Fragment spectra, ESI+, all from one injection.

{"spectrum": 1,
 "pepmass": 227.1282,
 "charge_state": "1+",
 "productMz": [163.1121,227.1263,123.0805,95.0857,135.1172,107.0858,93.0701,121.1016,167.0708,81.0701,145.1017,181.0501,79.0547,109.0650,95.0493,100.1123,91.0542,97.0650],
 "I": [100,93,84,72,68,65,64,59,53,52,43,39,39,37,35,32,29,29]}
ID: Losses from the precursor: CH2O2 + H2O to 163.1121, C5H8O4 to 95.0857, C6H10O4 to 81.0701. Small ions: 167.0708 C9H11O3+, 163.1121 C11H15O+, 135.1172 C10H15+, 123.0805 C8H11O+, 121.1016 C9H13+, 109.0650 C7H9O+, 107.0858 C8H11+, 97.0650 C6H9O+, 95.0857 C7H11+, 95.0493 C6H7O+, 93.0701 C7H9+, 91.0542 C7H7+, 81.0701 C6H9+, 79.0547 C6H7+. Commonly read as 91.0542 (benzyl or tropylium), though other structures fit. tR 581 s.

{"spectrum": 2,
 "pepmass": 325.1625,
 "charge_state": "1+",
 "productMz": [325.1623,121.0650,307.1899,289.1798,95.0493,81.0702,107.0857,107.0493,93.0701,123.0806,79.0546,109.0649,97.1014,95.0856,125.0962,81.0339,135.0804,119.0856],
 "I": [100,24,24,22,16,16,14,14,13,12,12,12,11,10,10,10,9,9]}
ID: Tentative composition C15H26NaO6+. Another ion of the same compound would help confirm this. tR 572 s.
Peak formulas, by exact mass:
- 79.0546: C6H7+
- 81.0339: C5H5O+
- 81.0702: C6H9+
- 93.0701: C7H9+
- 95.0493: C6H7O+
- 95.0856: C7H11+
- 97.1014: C7H13+
- 107.0493: C7H7O+
- 107.0857: C8H11+
- 109.0649: C7H9O+
- 119.0856: C9H11+
- 121.0650: C8H9O+
- 123.0806: C8H11O+
- 125.0962: C8H13O+
- 135.0804: C9H11O+
- 325.1623: precursor

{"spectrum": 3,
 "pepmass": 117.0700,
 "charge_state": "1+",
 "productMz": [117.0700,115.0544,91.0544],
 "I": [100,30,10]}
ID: Ion formula C9H9+; adduct and structure open. tR 593 s.

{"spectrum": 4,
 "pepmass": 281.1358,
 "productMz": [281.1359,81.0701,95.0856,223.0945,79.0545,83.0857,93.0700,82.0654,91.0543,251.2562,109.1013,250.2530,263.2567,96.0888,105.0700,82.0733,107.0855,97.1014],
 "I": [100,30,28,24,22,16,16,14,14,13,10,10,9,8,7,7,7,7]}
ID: Small ions: 109.1013 C8H13+, 107.0855 C8H11+, 105.0700 C8H9+, 97.1014 C7H13+, 95.0856 C7H11+, 93.0700 C7H9+, 91.0543 C7H7+, 83.0857 C6H11+, 82.0654 C5H8N+, 81.0701 C6H9+, 79.0545 C6H7+. Commonly read as 91.0543 (benzyl or tropylium), though other structures fit. tR 592 s.

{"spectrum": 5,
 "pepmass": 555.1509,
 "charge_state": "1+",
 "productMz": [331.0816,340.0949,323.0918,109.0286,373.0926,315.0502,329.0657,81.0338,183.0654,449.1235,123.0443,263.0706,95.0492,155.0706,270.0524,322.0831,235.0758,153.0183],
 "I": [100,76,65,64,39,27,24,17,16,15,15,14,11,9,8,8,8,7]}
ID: Ranked ion formulas (unconfirmed): C28H27O12+ (score 0.74, explains 100%). If C28H27O12+: fragment formulas: 449.1235 C25H21O8+, 373.0926 C19H17O8+, 331.0816 C17H15O7+, 329.0657 C17H13O7+, 323.0918 C19H15O5+, 315.0502 C16H11O7+, 263.0706 C17H11O3+, 235.0758 C16H11O2+, 183.0654 C9H11O4+, 155.0706 C8H11O3+, 153.0183 C7H5O4+, 123.0443 C7H7O2+, 109.0286 C6H5O2+, 95.0492 C6H7O+, 81.0338 C5H5O+. tR 575 s.

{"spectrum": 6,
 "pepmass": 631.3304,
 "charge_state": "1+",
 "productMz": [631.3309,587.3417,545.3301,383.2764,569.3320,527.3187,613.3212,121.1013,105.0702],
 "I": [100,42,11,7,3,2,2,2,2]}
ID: Likely formula C29H52O13 ([M+Na]+, ion C29H52NaO13+). tR 595 s.
Peak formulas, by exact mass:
- 105.0702: C8H9+
- 121.1013: C9H13+
- 383.2764: C20H40NaO5+
- 527.3187: C26H48NaO9+
- 545.3301: C26H50NaO10+ (C3H2O3 lost)
- 569.3320: C28H50NaO10+ (CH2O3 lost)
- 587.3417: C28H52NaO11+ (CO2 lost)
- 613.3212: C29H50NaO12+ (H2O lost)
- 631.3309: precursor

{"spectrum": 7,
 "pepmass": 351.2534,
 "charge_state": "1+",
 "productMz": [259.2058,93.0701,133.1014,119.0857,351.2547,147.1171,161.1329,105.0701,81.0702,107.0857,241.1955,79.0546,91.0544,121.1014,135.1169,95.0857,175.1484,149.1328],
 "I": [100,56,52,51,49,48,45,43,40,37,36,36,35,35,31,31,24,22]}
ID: Likely formula C21H34O4 ([M+H]+, ion C21H35O4+). tR 595 s.
Peak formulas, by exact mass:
- 79.0546: C6H7+
- 81.0702: C6H9+
- 91.0544: C7H7+
- 93.0701: C7H9+
- 95.0857: C7H11+
- 105.0701: C8H9+
- 107.0857: C8H11+
- 119.0857: C9H11+
- 121.1014: C9H13+
- 133.1014: C10H13+
- 135.1169: C10H15+
- 147.1171: C11H15+
- 149.1328: C11H17+
- 161.1329: C12H17+
- 175.1484: C13H19+
- 241.1955: C18H25+
- 259.2058: C18H27O+ (C3H8O3 lost)
- 351.2547: precursor

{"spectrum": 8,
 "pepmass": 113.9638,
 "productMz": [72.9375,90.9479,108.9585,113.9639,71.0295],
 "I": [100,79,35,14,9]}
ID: Reads as iron adduct ion (FeC2H4NO+). tR 572 s.

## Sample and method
Study organism: Solanum lycopersicum
Acquired on: Q Exactive
Preparation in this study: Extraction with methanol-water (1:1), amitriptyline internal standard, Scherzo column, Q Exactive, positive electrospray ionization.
Material: soil
Method: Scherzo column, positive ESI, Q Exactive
Extract: methanol-water (1:1)
Study: Tomato Endophyte Positive Mode
